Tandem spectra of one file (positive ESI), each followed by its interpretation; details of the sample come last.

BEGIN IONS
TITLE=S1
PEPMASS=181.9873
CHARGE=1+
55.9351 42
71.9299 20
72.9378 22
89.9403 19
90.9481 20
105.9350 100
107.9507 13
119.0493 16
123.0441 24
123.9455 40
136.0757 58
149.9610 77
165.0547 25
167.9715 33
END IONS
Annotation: Reads as inorganic or metal-containing ion. Confidence 0.80. The spectrum may be mixed. Elutes at 127 s. CE 40.

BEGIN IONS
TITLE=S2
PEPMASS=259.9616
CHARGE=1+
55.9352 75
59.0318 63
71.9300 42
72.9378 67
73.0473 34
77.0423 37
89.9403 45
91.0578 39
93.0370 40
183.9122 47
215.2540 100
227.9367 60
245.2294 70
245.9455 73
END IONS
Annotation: Precursor loses CH4O to 227.9367. The spectrum may be mixed. Elutes at 128 s. CE 40.

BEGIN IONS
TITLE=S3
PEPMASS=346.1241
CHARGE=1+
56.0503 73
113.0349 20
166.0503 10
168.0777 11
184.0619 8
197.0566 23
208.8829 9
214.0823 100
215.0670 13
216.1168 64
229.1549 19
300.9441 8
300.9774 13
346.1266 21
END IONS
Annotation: [M+H]+ of C13H19N3O8; best candidate, uncertain: 3-(3-amino-3-carboxypropyl)uridine, NC(CCn1c(=O)ccn(C2OC(CO)C(O)C2O)c1=O)C(=O)O. Class: Pyrimidine nucleosides. Confidence 0.68. Elutes at 128 s. CE 40.
Peaks: 56.0503: C3H6N+ | 113.0349: C4H5N2O2+ | 166.0503: C8H8NO3+ | 168.0777: C7H10N3O2+ | 184.0619: C8H10NO4+ | 197.0566: C8H9N2O4+ | 214.0823: C8H12N3O4+ | 215.0670: C8H11N2O5+ | 346.1266: C13H20N3O8+ precursor
Chance of each structure for C13H19N3O8 [M+H]+: 3-(3-amino-3-carboxypropyl)uridine, NC(CCn1c(=O)ccn(C2OC(CO)C(O)C2O)c1=O)C(=O)O: 0.68 | NCCC(C(=O)O)n1c(=O)ccn(C2OC(CO)C(O)C2O)c1=O: 0.03 | not listed: 0.29

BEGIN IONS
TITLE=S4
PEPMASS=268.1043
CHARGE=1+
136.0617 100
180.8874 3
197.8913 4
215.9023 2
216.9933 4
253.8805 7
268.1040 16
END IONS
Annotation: [M+H]+ of C10H13N5O4; best candidate, uncertain: Adenosine, Nc1ncnc2c1ncn2C1OC(CO)C(O)C1O. This scan alone may not settle the call. Confidence 0.54. Elutes at 128 s. CE 40.
Peaks: 136.0617: C5H6N5+ | 268.1040: C10H14N5O4+ precursor
Chance of each structure for C10H13N5O4 [M+H]+: Adenosine, Nc1ncnc2c1ncn2C1OC(CO)C(O)C1O: 0.54 | not listed: 0.46

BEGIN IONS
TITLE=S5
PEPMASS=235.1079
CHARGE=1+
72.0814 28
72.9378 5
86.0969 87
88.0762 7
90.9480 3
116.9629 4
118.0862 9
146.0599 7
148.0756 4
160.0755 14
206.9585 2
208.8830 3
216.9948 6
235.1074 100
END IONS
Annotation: Best ion formula, uncertain: C12H15N2O3+. The spectrum may be mixed. Elutes at 128 s. CE 40.

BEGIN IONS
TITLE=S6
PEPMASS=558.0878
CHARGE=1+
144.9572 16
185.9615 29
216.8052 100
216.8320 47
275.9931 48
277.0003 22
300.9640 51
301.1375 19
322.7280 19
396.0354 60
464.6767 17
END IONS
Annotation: Reads as inorganic or metal-containing ion. Confidence 0.65. Elutes at 129 s. CE 40.

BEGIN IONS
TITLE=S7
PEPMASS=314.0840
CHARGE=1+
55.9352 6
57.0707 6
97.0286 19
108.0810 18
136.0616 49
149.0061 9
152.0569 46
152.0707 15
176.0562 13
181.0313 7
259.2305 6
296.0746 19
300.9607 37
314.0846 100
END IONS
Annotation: Precursor loses H2O to 296.0746. By mass alone: 108.0810 C7H10N+, 97.0286 C5H5O2+, 57.0707 C4H9+. Elutes at 129 s. CE 40.

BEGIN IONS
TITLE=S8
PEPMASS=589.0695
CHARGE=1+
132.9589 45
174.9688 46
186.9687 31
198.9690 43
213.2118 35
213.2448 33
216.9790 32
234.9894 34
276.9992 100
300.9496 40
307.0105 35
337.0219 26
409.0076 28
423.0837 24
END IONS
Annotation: Precursor loses C6H12O6 to 409.0076. Ranked ion formulas (unconfirmed): C17H28NaO17P2+ (85% of fragment height). The first would be C17H28O17P2 as [M+Na]+. Assuming C17H28NaO17P2+: peaks explained: 423.0837 C12H25O12P2+, 409.0076 C11H16NaO11P2+, 337.0219 C9H16NaO8P2+, 300.9496 C4H8NaO10P2+, 234.9894 C5H10NaO5P2+, 216.9790 C5H8NaO4P2+, 198.9690 C5H6NaO3P2+, 186.9687 C4H6NaO3P2+, 174.9688 C3H6NaO3P2+. Elutes at 129 s. CE 40.

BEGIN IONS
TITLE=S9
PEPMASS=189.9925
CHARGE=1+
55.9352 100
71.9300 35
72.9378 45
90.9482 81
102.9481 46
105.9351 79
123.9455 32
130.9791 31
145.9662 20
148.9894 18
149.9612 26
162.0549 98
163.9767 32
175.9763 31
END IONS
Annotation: Reads as inorganic or metal-containing ion. Confidence 0.80. Elutes at 129 s. CE 40.

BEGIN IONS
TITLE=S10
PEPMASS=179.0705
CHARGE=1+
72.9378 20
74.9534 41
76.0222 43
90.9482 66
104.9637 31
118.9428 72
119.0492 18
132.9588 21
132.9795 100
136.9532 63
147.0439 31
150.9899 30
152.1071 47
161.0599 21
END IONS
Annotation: Precursor loses CH4O to 147.0439. The spectrum may be mixed. Elutes at 129 s. CE 40.

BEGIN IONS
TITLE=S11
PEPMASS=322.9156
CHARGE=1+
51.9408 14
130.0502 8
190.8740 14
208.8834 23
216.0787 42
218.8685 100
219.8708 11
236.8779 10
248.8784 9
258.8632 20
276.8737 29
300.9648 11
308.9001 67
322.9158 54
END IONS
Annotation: Reads as inorganic or metal-containing ion. Confidence 0.80. Elutes at 129 s. CE 40.

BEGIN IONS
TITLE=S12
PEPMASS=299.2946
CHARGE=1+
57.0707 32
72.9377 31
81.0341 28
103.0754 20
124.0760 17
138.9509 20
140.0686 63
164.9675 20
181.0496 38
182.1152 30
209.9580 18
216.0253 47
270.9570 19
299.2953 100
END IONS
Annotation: Best ion formula, uncertain: C19H39O2+. This scan alone may not settle the call. Much of the strong signal is not assigned to this ion. The spectrum may be mixed. Elutes at 130 s. CE 40.

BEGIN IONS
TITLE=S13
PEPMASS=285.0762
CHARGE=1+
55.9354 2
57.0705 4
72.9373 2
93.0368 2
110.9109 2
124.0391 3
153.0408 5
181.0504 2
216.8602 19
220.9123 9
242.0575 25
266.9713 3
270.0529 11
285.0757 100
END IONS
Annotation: [M+H]+ of C16H12O5; a weak lead is Genkwanin, COc1cc(O)c2c(=O)cc(-c3ccc(O)cc3)oc2c1 or something close to it. Elutes at 130 s. CE 40.

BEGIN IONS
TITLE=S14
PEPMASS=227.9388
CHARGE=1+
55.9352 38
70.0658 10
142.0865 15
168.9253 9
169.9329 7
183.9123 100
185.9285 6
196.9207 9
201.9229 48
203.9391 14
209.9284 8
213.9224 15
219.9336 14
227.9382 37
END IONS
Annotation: Reads as inorganic or metal-containing ion. Confidence 0.80. The spectrum may be mixed. Elutes at 130 s. CE 40.

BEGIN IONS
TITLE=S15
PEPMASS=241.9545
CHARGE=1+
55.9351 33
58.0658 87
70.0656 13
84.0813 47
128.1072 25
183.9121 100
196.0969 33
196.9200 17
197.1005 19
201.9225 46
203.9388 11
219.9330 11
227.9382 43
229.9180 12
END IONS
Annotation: Probably not a sample metabolite as such: iron adduct ion, FeC4H10O6S+. Confidence 0.90. The spectrum may be mixed. Elutes at 130 s. CE 40.

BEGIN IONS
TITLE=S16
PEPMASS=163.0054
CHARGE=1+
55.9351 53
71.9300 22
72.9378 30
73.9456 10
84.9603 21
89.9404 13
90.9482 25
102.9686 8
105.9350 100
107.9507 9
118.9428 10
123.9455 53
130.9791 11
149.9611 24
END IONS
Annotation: Reads as inorganic or metal-containing ion. Confidence 0.80. The spectrum may be mixed. Elutes at 130 s. CE 40.

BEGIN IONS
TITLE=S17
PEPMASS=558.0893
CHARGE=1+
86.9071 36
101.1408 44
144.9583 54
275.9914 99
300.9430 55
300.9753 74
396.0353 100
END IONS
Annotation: Reads as inorganic or metal-containing ion. This scan alone may not settle the call. Confidence 0.78. Elutes at 130 s. CE 40.

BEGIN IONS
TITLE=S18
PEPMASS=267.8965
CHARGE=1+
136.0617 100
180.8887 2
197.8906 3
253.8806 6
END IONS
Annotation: Reads as inorganic or metal-containing ion. Confidence 0.80. The spectrum may be mixed. Elutes at 130 s. CE 40.

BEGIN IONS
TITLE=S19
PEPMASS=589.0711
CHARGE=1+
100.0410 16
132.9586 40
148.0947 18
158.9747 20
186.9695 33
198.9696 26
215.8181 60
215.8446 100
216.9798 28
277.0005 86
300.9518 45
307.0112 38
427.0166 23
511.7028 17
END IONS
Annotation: Reads as inorganic or metal-containing ion. Confidence 0.65. Elutes at 130 s. CE 40.

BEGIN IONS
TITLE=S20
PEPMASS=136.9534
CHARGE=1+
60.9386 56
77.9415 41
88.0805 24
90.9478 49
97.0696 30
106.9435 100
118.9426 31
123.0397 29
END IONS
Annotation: Reads as inorganic or metal-containing ion. Confidence 0.80. The spectrum may be mixed. Elutes at 130 s. CE 40.

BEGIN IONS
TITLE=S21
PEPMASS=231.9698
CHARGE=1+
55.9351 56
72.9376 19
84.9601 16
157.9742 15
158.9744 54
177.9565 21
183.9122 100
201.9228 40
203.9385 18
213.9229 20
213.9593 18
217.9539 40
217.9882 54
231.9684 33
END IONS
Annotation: Reads as inorganic or metal-containing ion. Confidence 0.80. The spectrum may be mixed. Elutes at 131 s. CE 40.

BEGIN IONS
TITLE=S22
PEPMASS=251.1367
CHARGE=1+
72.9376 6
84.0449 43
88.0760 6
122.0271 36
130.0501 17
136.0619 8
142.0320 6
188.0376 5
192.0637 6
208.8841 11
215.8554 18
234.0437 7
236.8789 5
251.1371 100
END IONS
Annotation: Composition C11H20N2NaO3+; not identified further. Another ion of the same compound would help confirm this. The spectrum may be mixed. Elutes at 131 s. CE 40.

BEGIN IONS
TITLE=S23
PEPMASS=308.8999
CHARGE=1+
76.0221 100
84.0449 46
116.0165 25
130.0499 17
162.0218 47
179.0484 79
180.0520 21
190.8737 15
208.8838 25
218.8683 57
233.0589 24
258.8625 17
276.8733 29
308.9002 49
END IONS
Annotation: By mass alone: 84.0449 C4H6NO+. Possible markers: 84.0449 (glutamate or glutamine fragment). The spectrum may be mixed. Elutes at 131 s. CE 40.

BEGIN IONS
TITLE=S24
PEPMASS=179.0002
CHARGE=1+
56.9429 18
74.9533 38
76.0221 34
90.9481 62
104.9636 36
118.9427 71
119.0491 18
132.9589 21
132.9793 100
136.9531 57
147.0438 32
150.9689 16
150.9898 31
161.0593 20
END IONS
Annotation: Reads as inorganic or metal-containing ion. Confidence 0.80. The spectrum may be mixed. Elutes at 131 s. CE 40.

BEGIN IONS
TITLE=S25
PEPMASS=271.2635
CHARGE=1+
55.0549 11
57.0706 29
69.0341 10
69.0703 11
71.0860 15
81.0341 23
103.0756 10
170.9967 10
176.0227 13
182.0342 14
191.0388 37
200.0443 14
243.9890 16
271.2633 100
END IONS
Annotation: C17H35O2+; most likely C17H34O2 as [M+H]+. No structure assigned. Elutes at 131 s. CE 40.

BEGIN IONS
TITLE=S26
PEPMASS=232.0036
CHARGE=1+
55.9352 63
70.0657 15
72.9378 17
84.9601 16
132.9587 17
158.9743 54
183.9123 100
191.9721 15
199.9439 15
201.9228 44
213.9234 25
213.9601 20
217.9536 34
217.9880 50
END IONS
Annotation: Reads as inorganic or metal-containing ion. Confidence 0.80. The spectrum may be mixed. Elutes at 131 s. CE 40.

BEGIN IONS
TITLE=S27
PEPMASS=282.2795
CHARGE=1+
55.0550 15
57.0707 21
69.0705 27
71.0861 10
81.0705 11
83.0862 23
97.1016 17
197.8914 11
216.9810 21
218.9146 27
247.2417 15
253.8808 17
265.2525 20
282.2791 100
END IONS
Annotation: Composition C18H36NO+; not identified further. Confidence 0.99. Elutes at 132 s. CE 40.
Peaks: 55.0550: C4H7+ | 57.0707: C4H9+ | 69.0705: C5H9+ | 71.0861: C5H11+ | 81.0705: C6H9+ | 83.0862: C6H11+ | 97.1016: C7H13+ | 247.2417: C18H31+ | 265.2525: C18H33O+ | 282.2791: C18H36NO+ precursor

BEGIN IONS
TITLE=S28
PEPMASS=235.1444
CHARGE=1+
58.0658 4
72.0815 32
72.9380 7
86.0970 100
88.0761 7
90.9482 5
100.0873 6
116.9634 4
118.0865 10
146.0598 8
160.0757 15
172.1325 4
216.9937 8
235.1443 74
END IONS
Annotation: [M+H]+ of C13H18N2O2; a weak lead is CC(O)CNCCc1c[nH]c2ccc(O)cc12 or something close to it. This spectrum alone may not be enough to confirm it. Confidence 0.55. The spectrum may be mixed. Elutes at 133 s. CE 40.
Peaks: 58.0658: C3H8N+ | 72.0815: C4H10N+ | 86.0970: C5H12N+ | 88.0761: C4H10NO+ | 118.0865: C5H12NO2+ | 146.0598: C9H8NO+ | 160.0757: C10H10NO+ | 235.1443: C13H19N2O2+ precursor
Chance of each structure for C13H18N2O2 [M+H]+: CC(O)CNCCc1c[nH]c2ccc(O)cc12: 0.38 | CC(CO)NCCc1c[nH]c2ccc(O)cc12: 0.03 | not listed: 0.59

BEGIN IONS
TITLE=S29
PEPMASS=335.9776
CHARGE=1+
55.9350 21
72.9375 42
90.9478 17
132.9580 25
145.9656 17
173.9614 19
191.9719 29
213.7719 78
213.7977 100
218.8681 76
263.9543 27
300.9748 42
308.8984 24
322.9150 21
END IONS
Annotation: Reads as inorganic or metal-containing ion. Confidence 0.65. Elutes at 133 s. CE 40.

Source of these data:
Organism or sample type: Triticum aestivum
MS platform: Thermo Q Exactive HF-X Orbitrap
Sample: method: positive polarity, C18; extract: 80% methanol; strain: Zhengmai 7698; material: grain; sample source: wheat grains; chromatography: Reversed phase; Thermo Hypersil GOLD C18 (100 x 2.1mm, 1.9um)
Study: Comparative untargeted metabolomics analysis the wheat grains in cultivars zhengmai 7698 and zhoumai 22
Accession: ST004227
